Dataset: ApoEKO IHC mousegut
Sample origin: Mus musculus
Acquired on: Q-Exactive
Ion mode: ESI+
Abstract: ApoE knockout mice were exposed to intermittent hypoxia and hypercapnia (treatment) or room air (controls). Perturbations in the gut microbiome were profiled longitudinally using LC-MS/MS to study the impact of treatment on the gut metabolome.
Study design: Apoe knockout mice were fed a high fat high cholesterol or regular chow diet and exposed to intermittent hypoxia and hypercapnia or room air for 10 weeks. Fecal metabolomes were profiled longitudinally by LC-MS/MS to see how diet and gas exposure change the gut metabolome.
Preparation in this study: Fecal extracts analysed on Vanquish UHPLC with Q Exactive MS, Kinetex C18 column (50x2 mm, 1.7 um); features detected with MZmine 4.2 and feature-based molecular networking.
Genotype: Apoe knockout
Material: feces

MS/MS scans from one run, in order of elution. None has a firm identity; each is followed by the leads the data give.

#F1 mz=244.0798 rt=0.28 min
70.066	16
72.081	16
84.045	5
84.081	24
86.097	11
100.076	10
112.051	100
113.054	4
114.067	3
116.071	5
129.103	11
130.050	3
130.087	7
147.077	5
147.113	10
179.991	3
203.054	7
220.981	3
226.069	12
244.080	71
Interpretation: C8H15NNaO6+; most likely C8H15NO6 as [M+Na]+. No structure assigned.

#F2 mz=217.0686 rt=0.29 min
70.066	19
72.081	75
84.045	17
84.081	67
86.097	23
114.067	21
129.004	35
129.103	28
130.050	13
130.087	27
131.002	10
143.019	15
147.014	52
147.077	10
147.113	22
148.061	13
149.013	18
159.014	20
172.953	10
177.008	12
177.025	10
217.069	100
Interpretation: Fragments with one fitting formula: 148.061 C5H10NO4+, 147.077 C5H11N2O3+, 114.067 C4H8N3O+, 84.045 C4H6NO+, 70.066 C4H8N+. Possible markers: 84.045 (glutamate or glutamine fragment), 70.066 (proline immonium). No confident formula. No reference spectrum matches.

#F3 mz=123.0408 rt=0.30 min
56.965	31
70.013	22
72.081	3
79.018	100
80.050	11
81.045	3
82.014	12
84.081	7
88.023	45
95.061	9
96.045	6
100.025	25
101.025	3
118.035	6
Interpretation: Likely magnesium adduct ion: MgC4H7N2O+. A better scan would help confirm this. (p = 0.73)

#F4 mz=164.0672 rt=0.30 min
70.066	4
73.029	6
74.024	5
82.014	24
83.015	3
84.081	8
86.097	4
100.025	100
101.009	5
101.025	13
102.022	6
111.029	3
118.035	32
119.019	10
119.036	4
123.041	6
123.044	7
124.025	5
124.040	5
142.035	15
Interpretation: Likely magnesium adduct ion: MgC6H10N3O+. A better scan would help confirm this. (p = 0.85)

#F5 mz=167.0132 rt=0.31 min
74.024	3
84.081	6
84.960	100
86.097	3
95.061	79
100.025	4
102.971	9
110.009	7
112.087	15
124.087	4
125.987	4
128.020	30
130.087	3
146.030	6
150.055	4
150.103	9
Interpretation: Reads as inorganic or metal-containing ion. A better scan would help confirm this. (p = 0.78)

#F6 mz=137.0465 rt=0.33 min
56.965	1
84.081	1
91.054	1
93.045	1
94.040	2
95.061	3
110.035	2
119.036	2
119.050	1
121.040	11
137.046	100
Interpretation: C5H5N4O+; most likely C5H4N4O as [M+H]+. No structure assigned.

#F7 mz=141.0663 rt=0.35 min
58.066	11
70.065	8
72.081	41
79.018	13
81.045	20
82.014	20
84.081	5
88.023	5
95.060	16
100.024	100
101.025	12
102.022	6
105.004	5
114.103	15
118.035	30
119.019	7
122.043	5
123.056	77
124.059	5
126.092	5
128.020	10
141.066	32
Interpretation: Ion formula C6H9N2O2+; adduct and structure open. Much of the strong signal is not assigned to this ion.

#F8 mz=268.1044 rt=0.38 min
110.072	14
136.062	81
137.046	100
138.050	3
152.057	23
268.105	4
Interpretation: Likely Adenosine, Nc1ncnc2c1ncn2C1OC(CO)C(O)C1O (C10H13N5O4, [M+H]+). Class: Purine nucleosides. (p = 0.79).
Peak assignments: 268.105: C10H14N5O4+ (precursor); 152.057: C5H6N5O+ (C5H8O3 lost); 137.046: C5H5N4O+ (C5H9NO3 lost); 136.062: C5H6N5+ protonated adenine; 110.072: C5H8N3+ (C5H6N2O4 lost)
Chance of each structure for C10H13N5O4 [M+H]+: Adenosine, Nc1ncnc2c1ncn2C1OC(CO)C(O)C1O (79%); none of these (21%)

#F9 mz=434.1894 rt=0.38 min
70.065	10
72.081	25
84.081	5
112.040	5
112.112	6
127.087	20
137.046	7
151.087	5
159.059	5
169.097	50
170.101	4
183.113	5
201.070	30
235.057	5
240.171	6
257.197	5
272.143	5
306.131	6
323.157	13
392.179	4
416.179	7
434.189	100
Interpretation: C17H32N5O4S2+; most likely C17H31N5O4S2 as [M+H]+. No structure assigned. (p = 0.87).
Peak assignments: 434.189: C17H32N5O4S2+ (precursor); 416.179: C17H30N5O3S2+ (H2O lost); 392.179: C15H30N5O3S2+ (C2H2O lost); 323.157: C12H27N4O2S2+ (C5H5NO2 lost); 306.131: C12H24N3O2S2+ (C5H8N2O2 lost); 272.143: C12H22N3O2S+ (C5H10N2O2S lost); 257.197: C12H25N4O2+ (C5H7NO2S2 lost); 240.171: C12H22N3O2+ (C5H10N2O2S2 lost); 235.057: C8H15N2O2S2+ (C9H17N3O2 lost); 183.113: C9H15N2O2+; 169.097: C8H13N2O2+; 159.059: C6H11N2OS+; 151.087: C8H11N2O+; 127.087: C6H11N2O+; 112.112: C7H14N+; 112.040: C5H6NO2+; 84.081: C5H10N+; 72.081: C4H10N+; 70.065: C4H8N+

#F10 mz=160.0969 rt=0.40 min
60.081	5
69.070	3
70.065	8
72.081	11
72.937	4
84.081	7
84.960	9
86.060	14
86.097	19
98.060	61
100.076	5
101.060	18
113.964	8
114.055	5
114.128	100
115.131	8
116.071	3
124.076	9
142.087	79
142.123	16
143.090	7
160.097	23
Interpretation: C7H14NO3+; most likely C7H13NO3 as [M+H]+. No structure assigned. Class: Pyrrolidines. (p = 0.96).
Peak assignments: 160.097: C7H14NO3+ (precursor); 142.087: C7H12NO2+ (H2O lost); 124.076: C7H10NO+ (2 H2O lost); 114.055: C5H8NO2+ (C2H6O lost); 101.060: C5H9O2+ (C2H5NO lost); 100.076: C5H10NO+ (C2H4O2 lost); 98.060: C5H8NO+ (C2H6O2 lost); 86.097: C5H12N+ (C2H2O3 lost); 86.060: C4H8NO+ (C3H6O2 lost); 84.081: C5H10N+ (C2H4O3 lost); 72.081: C4H10N+ (C3H4O3 lost); 70.065: C4H8N+ (C3H6O3 lost); 60.081: C3H10N+ (C4H4O3 lost)
Chance of each structure for C7H13NO3 [M+H]+: 1-(2,3-dihydroxypropyl)pyrrolidin-2-one, O=C1CCCN1CC(O)CO (in silico) (19%); none of these (81%)

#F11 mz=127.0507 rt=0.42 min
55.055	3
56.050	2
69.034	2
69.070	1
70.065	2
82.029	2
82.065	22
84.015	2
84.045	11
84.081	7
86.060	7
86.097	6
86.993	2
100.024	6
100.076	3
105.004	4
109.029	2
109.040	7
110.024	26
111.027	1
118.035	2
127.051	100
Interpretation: Likely Thymine, Cc1cnc(O)nc1O (C5H6N2O2, [M+H]+).

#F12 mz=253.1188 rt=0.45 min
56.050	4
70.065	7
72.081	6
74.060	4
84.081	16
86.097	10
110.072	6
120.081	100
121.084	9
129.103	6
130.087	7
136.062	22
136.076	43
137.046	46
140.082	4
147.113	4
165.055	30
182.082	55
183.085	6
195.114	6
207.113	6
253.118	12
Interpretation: Tentatively H-Phe-Ser-OH, NC(Cc1ccccc1)C(=O)NC(CO)C(=O)O or a related isomer (C12H16N2O4, [M+H]+). (p = 0.52).
Peak assignments: 253.118: C12H17N2O4+ (precursor); 207.113: C11H15N2O2+ (CH2O2 lost); 195.114: C10H15N2O2+ (C2H2O2 lost); 182.082: C9H12NO3+ (C3H5NO lost); 165.055: C9H9O3+ (C3H8N2O lost); 136.076: C8H10NO+ (C4H7NO3 lost); 130.087: C6H12NO2+ (C6H5NO2 lost); 129.103: C6H13N2O+ (C6H4O3 lost); 120.081: C8H10N+ (C4H7NO4 lost); 86.097: C5H12N+ (C7H5NO4 lost); 84.081: C5H10N+ (C7H7NO4 lost); 74.060: C3H8NO+ (C9H9NO3 lost); 72.081: C4H10N+ (C8H7NO4 lost); 70.065: C4H8N+ (C8H9NO4 lost); 56.050: C3H6N+ (C9H11NO4 lost)
Chance of each structure for C12H16N2O4 [M+H]+: H-Phe-Ser-OH, NC(Cc1ccccc1)C(=O)NC(CO)C(=O)O (40%); CC(N)C(=O)NC(Cc1ccc(O)cc1)C(=O)O (7%); none of these (53%)

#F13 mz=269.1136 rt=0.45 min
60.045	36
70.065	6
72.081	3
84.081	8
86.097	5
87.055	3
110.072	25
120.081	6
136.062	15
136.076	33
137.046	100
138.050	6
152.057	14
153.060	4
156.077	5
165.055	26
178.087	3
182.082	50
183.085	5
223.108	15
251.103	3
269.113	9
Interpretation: Tentatively Ser-Tyr, NC(CO)C(=O)NC(Cc1ccc(O)cc1)C(=O)O or a related isomer (C12H16N2O5, [M+H]+). (p = 0.67).
Peak assignments: 269.113: C12H17N2O5+ (precursor); 223.108: C11H15N2O3+ (CH2O2 lost); 182.082: C9H12NO3+ (C3H5NO2 lost); 165.055: C9H9O3+ (C3H8N2O2 lost); 136.076: C8H10NO+ (C4H7NO4 lost); 120.081: C8H10N+ (C4H7NO5 lost); 86.097: C5H12N+ (C7H5NO5 lost); 84.081: C5H10N+ (C7H7NO5 lost); 70.065: C4H8N+ (C8H9NO5 lost); 60.045: C2H6NO+
Chance of each structure for C12H16N2O5 [M+H]+: Ser-Tyr, NC(CO)C(=O)NC(Cc1ccc(O)cc1)C(=O)O (67%); none of these (33%)

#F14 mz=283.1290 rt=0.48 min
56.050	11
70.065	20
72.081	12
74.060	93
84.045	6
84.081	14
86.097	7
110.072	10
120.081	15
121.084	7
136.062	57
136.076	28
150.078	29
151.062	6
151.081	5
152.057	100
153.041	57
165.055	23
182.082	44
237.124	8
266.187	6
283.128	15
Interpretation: Ion formula C13H19N2O5+; adduct and structure open. Class: Carboxylic acids and derivatives. (p = 0.98).
Peak assignments: 283.128: C13H19N2O5+ (precursor); 237.124: C12H17N2O3+ (CH2O2 lost); 182.082: C9H12NO3+ (C4H7NO2 lost); 165.055: C9H9O3+ (C4H10N2O2 lost); 136.076: C8H10NO+ (C5H9NO4 lost); 120.081: C8H10N+ (C5H9NO5 lost); 86.097: C5H12N+ (C8H7NO5 lost); 84.081: C5H10N+ (C8H9NO5 lost); 84.045: C4H6NO+ (C9H13NO4 lost); 74.060: C3H8NO+; 72.081: C4H10N+; 70.065: C4H8N+; 56.050: C3H6N+

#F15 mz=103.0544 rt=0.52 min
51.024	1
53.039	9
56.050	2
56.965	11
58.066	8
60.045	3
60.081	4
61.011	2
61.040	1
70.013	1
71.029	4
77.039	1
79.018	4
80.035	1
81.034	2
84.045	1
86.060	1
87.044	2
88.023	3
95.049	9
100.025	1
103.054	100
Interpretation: Ion formula probably C8H7+. This ion alone may not settle the call.

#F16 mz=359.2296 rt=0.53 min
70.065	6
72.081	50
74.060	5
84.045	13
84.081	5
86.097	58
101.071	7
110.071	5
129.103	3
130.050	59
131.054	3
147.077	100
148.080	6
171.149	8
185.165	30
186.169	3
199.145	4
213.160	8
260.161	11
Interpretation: C16H31N4O5+; most likely C16H30N4O5 as [M+H]+. No structure assigned. (p = 0.98).
Peak assignments: 260.161: C11H22N3O4+ (C5H9NO lost); 213.160: C11H21N2O2+ (C5H10N2O3 lost); 199.145: C10H19N2O2+ (C6H12N2O3 lost); 185.165: C10H21N2O+ (C6H10N2O4 lost); 171.149: C9H19N2O+ (C7H12N2O4 lost); 147.077: C5H11N2O3+; 130.050: C5H8NO3+; 110.071: C5H8N3+; 101.071: C4H9N2O+; 86.097: C5H12N+; 84.081: C5H10N+; 84.045: C4H6NO+; 74.060: C3H8NO+; 72.081: C4H10N+; 70.065: C4H8N+
Chance of each structure for C16H30N4O5 [M+H]+: Val-Leu-Gln, CC(C)CC(NC(=O)C(N)C(C)C)C(=O)NC(CCC(N)=O)C(=O)O (21%); Val-Ile-Gln, CCC(C)C(NC(=O)C(N)C(C)C)C(=O)NC(CCC(N)=O)C(=O)O (12%); none of these (67%)

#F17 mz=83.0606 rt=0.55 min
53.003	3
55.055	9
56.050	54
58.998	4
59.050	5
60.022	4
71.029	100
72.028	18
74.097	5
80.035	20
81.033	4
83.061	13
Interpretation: Ion formula C4H7N2+; adduct and structure open. A better scan would help confirm this. Much of the strong signal is not assigned to this ion.

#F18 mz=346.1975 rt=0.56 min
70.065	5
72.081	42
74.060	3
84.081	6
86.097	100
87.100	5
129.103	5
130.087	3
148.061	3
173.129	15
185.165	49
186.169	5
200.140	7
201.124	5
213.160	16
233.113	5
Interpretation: C15H28N3O6+; most likely C15H27N3O6 as [M+H]+. No structure assigned. (p = 0.97).
Peak assignments: 233.113: C9H17N2O5+ (C6H11NO lost); 213.160: C11H21N2O2+ (C4H7NO4 lost); 201.124: C9H17N2O3+ (C6H11NO3 lost); 200.140: C9H18N3O2+ (C6H10O4 lost); 185.165: C10H21N2O+ (C5H7NO5 lost); 173.129: C8H17N2O2+ (C7H11NO4 lost); 129.103: C6H13N2O+; 86.097: C5H12N+; 84.081: C5H10N+; 72.081: C4H10N+; 70.065: C4H8N+
Chance of each structure for C15H27N3O6 [M+H]+: Val-Leu-Asp, CC(C)CC(NC(=O)C(N)C(C)C)C(=O)NC(CC(=O)O)C(=O)O (11%); Val-Ile-Asp, CCC(C)C(NC(=O)C(N)C(C)C)C(=O)NC(CC(=O)O)C(=O)O (5%); Leu-Val-Asp, CC(C)CC(N)C(=O)NC(C(=O)NC(CC(=O)O)C(=O)O)C(C)C (3%); none of these (81%)

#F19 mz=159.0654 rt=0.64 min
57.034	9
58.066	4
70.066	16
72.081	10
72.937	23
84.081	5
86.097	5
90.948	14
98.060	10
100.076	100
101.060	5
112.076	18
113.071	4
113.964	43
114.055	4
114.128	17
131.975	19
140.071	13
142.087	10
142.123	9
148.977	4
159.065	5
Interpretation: Fragments with one fitting formula: 98.060 C5H8NO+, 57.034 C3H5O+. No confident formula. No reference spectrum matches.

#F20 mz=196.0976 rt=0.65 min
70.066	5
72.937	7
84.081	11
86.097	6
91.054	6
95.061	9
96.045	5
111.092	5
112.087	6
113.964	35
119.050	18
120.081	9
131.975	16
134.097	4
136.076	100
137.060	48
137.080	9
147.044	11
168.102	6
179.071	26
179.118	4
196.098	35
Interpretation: Tentatively Tyrosine methyl ester, COC(=O)C(N)Cc1ccc(O)cc1 (C10H13NO3, [M+H]+). (p = 0.58).
Peak assignments: 196.098: C10H14NO3+ (precursor); 179.071: C10H11O3+ (NH3 lost); 168.102: C9H14NO2+ (CO lost); 147.044: C9H7O2+ (CH7NO lost); 137.060: C8H9O2+ (C2H5NO lost); 136.076: C8H10NO+ (C2H4O2 lost); 134.097: C9H12N+ (CH2O3 lost); 120.081: C8H10N+ (C2H4O3 lost); 119.050: C8H7O+ (C2H7NO2 lost); 96.045: C5H6NO+ (C5H8O2 lost); 91.054: C7H7+ (C3H7NO3 lost); 84.081: C5H10N+ (C5H4O3 lost); 70.066: C4H8N+ (C6H6O3 lost)
Chance of each structure for C10H13NO3 [M+H]+: Tyrosine methyl ester, COC(=O)C(N)Cc1ccc(O)cc1 (58%); none of these (42%)

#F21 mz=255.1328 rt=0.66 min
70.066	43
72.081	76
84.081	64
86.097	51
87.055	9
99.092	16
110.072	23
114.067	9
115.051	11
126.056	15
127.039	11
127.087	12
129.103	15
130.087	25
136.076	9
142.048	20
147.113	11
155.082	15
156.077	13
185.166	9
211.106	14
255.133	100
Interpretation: Ion formula probably C10H20N2NaO4+. A better scan would help confirm this. (p = 0.69).
Peak assignments: 255.133: C10H20N2NaO4+ (precursor); 211.106: C8H16N2NaO3+ (C2H4O lost); 155.082: C7H11N2O2+ (C3H9NaO2 lost); 147.113: C6H15N2O2+ (C4H5NaO2 lost); 142.048: C4H9NNaO3+ (C6H11NO lost); 136.076: C8H10NO+ (C2H10NNaO3 lost); 130.087: C6H12NO2+ (C4H8NNaO2 lost); 129.103: C6H13N2O+ (C4H7NaO3 lost); 127.087: C6H11N2O+ (C4H9NaO3 lost); 127.039: C6H7O3+ (C4H13N2NaO lost); 126.056: C6H8NO2+ (C4H12NNaO2 lost); 115.051: C4H7N2O2+ (C6H13NaO2 lost); 99.092: C5H11N2+ (C5H9NaO4 lost); 87.055: C3H7N2O+ (C7H13NaO3 lost); 86.097: C5H12N+ (C5H8NNaO4 lost); 84.081: C5H10N+ (C5H10NNaO4 lost); 72.081: C4H10N+ (C6H10NNaO4 lost); 70.066: C4H8N+ (C6H12NNaO4 lost)

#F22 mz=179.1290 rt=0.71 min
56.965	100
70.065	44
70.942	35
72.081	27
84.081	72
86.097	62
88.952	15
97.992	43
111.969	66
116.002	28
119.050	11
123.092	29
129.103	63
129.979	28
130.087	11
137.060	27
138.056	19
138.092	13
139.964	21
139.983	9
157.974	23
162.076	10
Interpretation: Fragments with one fitting formula: 123.092 C7H11N2+, 84.081 C5H10N+, 72.081 C4H10N+, 70.065 C4H8N+. Possible markers: 84.081 (lysine or pipecolate immonium), 70.065 (proline immonium). No confident formula. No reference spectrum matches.
